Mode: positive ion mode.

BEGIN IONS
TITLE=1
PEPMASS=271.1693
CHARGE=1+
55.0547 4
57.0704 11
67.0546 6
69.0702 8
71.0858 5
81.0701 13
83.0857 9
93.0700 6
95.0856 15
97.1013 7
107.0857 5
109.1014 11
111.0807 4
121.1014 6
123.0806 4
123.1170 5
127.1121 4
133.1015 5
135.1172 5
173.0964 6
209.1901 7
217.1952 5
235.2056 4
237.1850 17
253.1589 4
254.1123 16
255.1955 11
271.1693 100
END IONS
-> Precursor loses H2O to 253.1589. Tentative composition C18H23O2+. RT 6.1 min.

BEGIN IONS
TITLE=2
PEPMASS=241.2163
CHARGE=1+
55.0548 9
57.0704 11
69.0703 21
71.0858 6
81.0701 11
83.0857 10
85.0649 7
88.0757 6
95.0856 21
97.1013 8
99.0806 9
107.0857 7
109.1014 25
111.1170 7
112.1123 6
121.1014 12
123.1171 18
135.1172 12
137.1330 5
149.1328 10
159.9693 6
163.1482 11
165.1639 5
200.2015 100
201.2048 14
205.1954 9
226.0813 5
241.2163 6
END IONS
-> The ion is C15H29O2+. RT 6.2 min.

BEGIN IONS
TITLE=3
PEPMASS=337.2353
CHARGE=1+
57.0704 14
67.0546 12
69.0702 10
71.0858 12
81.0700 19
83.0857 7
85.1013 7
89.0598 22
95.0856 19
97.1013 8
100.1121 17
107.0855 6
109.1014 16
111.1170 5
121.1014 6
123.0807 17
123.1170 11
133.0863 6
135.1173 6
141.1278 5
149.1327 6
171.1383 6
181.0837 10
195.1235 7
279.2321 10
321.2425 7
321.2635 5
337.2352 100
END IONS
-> By mass alone: 123.0807 C8H11O+, 109.1014 C8H13+, 100.1121 C6H14N+, 95.0856 C7H11+, 89.0598 C4H9O2+, 81.0700 C6H9+, 71.0858 C5H11+, 57.0704 C4H9+. Formula: undetermined. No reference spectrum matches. RT 6.1 min.

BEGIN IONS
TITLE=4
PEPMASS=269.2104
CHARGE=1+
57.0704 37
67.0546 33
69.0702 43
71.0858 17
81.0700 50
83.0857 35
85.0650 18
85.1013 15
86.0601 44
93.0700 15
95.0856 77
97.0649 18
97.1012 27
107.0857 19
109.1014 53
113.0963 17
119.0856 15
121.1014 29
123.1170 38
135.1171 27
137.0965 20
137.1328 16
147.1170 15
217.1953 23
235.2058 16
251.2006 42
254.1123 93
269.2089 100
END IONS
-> Precursor loses H2O to 251.2006. By mass alone: 123.1170 C9H15+, 109.1014 C8H13+, 95.0856 C7H11+, 83.0857 C6H11+, 81.0700 C6H9+, 69.0702 C5H9+, 67.0546 C5H7+, 57.0704 C4H9+. Formula: undetermined. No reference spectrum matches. RT 6.1 min.

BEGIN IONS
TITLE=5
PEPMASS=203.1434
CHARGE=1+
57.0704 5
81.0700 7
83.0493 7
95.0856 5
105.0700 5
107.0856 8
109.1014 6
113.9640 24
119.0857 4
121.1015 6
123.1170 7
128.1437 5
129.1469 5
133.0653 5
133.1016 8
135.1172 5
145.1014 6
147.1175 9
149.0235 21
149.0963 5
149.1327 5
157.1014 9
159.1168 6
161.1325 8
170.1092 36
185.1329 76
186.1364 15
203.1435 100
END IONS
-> Precursor loses H2O to 185.1329, C2H2O to 161.1325, C2H6O to 157.1014. Tentative composition C14H19O+. RT 6.2 min.
Candidates for C14H18O [M+H]+, with the chance of each: 4-propan-2-ylidenetricyclo[5.3.1.01,5]undec-8-en-11-one, CC(C)=C1CCC23CC=CC(CC12)C3=O, p=0.07; Khusilal, C=CC1CCC(=C)C2CCC(C=O)=CC12, p=0.03; none of these, p=0.90

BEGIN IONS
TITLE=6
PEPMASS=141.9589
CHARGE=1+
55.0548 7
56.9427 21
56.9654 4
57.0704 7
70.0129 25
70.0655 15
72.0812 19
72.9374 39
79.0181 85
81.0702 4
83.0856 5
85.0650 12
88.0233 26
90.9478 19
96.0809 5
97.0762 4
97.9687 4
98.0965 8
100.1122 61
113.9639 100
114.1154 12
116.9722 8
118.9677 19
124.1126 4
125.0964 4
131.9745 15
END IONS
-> Precursor loses CO to 113.9639. Formula: undetermined. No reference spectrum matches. RT 6.2 min.

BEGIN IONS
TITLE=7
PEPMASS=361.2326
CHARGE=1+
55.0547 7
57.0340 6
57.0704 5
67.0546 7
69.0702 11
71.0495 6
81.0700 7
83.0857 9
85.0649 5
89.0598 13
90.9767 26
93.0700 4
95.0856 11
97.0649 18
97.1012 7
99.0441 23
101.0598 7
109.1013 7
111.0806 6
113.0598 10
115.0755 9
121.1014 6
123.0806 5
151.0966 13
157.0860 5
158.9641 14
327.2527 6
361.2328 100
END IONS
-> By mass alone: 151.0966 C6H15O4+, 115.0755 C6H11O2+, 113.0598 C6H9O2+, 99.0441 C5H7O2+, 97.0649 C6H9O+, 95.0856 C7H11+, 89.0598 C4H9O2+, 69.0702 C5H9+. Formula: undetermined. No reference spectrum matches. RT 6.1 min.

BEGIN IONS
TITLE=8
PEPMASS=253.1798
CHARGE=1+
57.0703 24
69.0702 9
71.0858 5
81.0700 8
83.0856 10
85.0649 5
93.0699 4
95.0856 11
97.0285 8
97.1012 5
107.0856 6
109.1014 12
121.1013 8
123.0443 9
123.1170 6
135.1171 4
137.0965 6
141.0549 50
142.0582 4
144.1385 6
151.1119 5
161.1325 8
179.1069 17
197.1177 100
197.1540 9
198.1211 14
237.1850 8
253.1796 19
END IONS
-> Precursor loses C4H8 to 197.1177. C15H25O3+; most likely C15H24O3 as [M+H]+. No structure assigned. RT 6.1 min.

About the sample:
MS platform: Q Exactive
Study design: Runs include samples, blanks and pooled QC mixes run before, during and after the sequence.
Run type: blank
Title: Laboratory UC Berkeley Metabolomics
MassIVE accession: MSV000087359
